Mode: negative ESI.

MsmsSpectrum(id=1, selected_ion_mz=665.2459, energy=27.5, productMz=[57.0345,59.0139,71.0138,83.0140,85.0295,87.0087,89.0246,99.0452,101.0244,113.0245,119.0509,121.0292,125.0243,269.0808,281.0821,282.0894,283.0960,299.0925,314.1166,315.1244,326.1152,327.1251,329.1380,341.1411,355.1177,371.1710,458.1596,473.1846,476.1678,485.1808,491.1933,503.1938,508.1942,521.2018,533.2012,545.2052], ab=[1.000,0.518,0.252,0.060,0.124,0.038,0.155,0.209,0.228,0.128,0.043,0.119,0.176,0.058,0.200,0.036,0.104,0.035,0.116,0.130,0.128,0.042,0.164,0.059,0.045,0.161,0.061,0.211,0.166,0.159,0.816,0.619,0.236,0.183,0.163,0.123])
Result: Fragment formulas: 491.1933 C25H31O10-, 57.0345 C3H5O-. Ion formula probably C32H41O15-.

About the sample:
Species named by the depositors: Cycas revoluta
Mass spectrometer: Q Exactive
Dataset: Reference metabolome of Cycas revoluta, several tissues, redundant spectra removed
